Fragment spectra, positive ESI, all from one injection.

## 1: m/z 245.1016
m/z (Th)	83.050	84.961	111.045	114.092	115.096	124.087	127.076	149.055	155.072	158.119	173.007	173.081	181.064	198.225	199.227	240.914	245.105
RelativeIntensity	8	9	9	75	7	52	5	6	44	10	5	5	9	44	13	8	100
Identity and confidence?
Precursor loses C6H10O5 to 83.050. Fragments with one fitting formula: 83.050 C5H7O+. Elutes at 3.3 min.

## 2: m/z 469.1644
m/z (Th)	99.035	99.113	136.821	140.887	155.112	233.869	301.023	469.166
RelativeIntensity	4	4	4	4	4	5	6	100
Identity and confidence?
Ion formula probably C20H30NaO11+. This ion alone may not settle the call. Elutes at 4.3 min.

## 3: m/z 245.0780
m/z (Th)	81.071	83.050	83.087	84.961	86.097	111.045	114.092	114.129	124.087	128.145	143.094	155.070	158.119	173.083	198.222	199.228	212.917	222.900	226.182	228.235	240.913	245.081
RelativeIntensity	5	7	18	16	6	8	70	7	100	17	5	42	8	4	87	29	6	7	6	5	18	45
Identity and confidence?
The ion is C12H14NaO4+. This ion alone may not settle the call. Elutes at 4.7 min.

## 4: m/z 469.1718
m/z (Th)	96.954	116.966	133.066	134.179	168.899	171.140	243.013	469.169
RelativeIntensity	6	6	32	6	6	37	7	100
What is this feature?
Fragments with one fitting formula: 171.140 C10H19O2+. Formula candidates: C19H33O11S+ 0.17. Elutes at 5.0 min.

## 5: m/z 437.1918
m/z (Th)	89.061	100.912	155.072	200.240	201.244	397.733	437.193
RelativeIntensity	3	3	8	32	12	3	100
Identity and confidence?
Ion formula probably C24H30NaO6+. A better scan would help confirm this. Elutes at 5.1 min.

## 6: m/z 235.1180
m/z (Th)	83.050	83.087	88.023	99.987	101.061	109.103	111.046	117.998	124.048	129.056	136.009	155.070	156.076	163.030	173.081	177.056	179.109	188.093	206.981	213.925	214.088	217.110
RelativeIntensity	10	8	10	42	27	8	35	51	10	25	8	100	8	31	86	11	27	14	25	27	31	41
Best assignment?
Ion formula probably C10H19O6+. Elutes at 5.9 min.

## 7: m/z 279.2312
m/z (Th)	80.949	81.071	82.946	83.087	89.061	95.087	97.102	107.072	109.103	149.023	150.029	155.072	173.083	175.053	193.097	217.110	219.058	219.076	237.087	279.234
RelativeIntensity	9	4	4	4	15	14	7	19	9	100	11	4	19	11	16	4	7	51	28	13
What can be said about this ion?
The ion is C18H31O2+. A better scan would help confirm this. Much of the strong signal is not assigned to this ion. Elutes at 6.2 min.

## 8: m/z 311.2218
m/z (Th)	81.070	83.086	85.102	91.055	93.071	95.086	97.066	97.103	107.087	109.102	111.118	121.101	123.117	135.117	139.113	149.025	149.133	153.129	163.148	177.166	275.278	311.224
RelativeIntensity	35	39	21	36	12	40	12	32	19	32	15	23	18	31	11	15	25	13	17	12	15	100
ann	C6H9+	C6H11+	C6H13+	C7H7+	C7H9+	C7H11+	C6H9O+	C7H13+	C8H11+	C8H13+	C8H15+	C9H13+ (C9H18O4 lost)	C9H15+ (C9H16O4 lost)	C10H15+ (C8H16O4 lost)	C9H15O+ (C9H16O3 lost)	-	C11H17+ (C7H14O4 lost)	-	C12H19+ (C6H12O4 lost)	-	-	precursor
Best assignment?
Ion formula probably C18H31O4+. This spectrum alone may not be enough to confirm it. Elutes at 7.5 min.

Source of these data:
Organism or sample type: Homo sapiens
MS platform: Q Exactive
Preparation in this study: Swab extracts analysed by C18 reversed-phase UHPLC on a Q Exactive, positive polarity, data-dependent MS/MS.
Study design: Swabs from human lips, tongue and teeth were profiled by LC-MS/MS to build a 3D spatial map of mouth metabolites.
Method: C18 RP-UHPLC, Q Exactive, positive mode
Material: mouth swab
Project: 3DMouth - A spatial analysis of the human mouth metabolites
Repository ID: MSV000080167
